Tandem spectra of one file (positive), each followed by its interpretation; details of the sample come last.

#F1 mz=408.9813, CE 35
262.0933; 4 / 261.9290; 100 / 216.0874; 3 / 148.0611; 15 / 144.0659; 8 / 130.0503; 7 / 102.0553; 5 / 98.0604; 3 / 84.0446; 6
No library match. No formula scored well. Fragments with one fitting formula: 148.0611 C5H10NO4+, 144.0659 C6H10NO3+, 130.0503 C5H8NO3+, 102.0553 C4H8NO2+, 84.0446 C4H6NO+. Retention time: 6.1 min.

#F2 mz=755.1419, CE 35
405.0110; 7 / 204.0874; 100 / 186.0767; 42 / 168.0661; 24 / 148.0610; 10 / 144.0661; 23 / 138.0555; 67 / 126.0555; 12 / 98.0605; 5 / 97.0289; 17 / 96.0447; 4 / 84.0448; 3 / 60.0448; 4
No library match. Tentative formulas, best first: C30H31N2O21+ 0.25. Fragments with one fitting formula: 168.0661 C8H10NO3+, 148.0610 C5H10NO4+, 144.0661 C6H10NO3+, 138.0555 C7H8NO2+, 126.0555 C6H8NO2+, 98.0605 C5H8NO+, 97.0289 C5H5O2+. Retention time: 6.1 min.

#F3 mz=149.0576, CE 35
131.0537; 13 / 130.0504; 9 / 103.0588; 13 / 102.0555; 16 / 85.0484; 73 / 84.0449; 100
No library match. No formula scored well. Fragments with one fitting formula: 102.0555 C4H8NO2+, 84.0449 C4H6NO+. Commonly read as 84.0449 (glutamate or glutamine fragment), though other structures fit. The spectrum may be mixed. Retention time: 6.1 min.

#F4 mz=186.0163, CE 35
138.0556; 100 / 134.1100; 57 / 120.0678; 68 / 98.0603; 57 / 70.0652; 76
Composition C5H9KNO4+; not identified further. This ion alone may not settle the call. Much of the strong signal is not assigned to this ion. Retention time: 6.1 min.

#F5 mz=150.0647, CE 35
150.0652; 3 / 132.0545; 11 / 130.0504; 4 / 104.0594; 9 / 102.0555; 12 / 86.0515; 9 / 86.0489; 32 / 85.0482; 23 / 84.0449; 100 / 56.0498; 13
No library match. No formula scored well. Precursor loses H2O to 132.0545, CH2O2 + H2O to 86.0489. Fragments with one fitting formula: 102.0555 C4H8NO2+, 84.0449 C4H6NO+, 56.0498 C3H6N+. Commonly read as 84.0449 (glutamate or glutamine fragment), though other structures fit. Retention time: 6.1 min.

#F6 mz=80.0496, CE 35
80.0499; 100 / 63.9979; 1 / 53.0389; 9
Composition C5H6N+; not identified further. Estimated probability 0.98. Retention time: 6.1 min.
Peak formulas, by exact mass: 53.0389 C4H5+ loss of HCN; 80.0499 C5H6N+ precursor

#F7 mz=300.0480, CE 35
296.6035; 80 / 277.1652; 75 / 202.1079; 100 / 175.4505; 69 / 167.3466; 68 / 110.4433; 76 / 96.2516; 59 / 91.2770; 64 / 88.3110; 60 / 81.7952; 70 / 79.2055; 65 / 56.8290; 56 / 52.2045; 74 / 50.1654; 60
Composition C10H15KNO7+; not identified further. This ion alone may not settle the call. Much of the strong signal is not assigned to this ion. Retention time: 6.1 min.

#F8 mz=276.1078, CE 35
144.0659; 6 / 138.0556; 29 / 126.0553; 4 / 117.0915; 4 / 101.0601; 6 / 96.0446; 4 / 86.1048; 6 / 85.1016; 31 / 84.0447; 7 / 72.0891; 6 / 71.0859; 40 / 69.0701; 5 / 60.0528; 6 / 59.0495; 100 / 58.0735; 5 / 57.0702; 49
Tentative composition C11H18NO7+. Estimated probability 0.77. The spectrum may be mixed. Retention time: 6.1 min.
Peak formulas, by exact mass: 57.0702 C4H9+; 59.0495 C3H7O+; 69.0701 C5H9+; 71.0859 C5H11+; 84.0447 C4H6NO+; 85.1016 C6H13+; 101.0601 C5H9O2+; 117.0915 C6H13O2+; 138.0556 C7H8NO2+; 144.0659 C6H10NO3+
Ranked candidates: CC(O)=NC1C2OCC(O2)C(O)C1OC(C)C(=O)O as [M+H]+ (24%); N-Acetylmuramic Acid, CC(=O)NC1C(O)OC(CO)C(O)C1OC(C)C(=O)O as [M+H-H2O]+ (21%); C=CC(=O)N(C(C)=O)C1C(O)OC(CO)C(O)C1O as [M+H]+ (4%); other (51%)

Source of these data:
Organism or sample type: Vibrio cholerae
Acquired on: Thermo Fusion Orbitrap
Strain: N16961 background
Genotype: wild type
Method: hilic pos
Material: bacterial cells
Sample metadata: sample source: Bacterial origin
Study: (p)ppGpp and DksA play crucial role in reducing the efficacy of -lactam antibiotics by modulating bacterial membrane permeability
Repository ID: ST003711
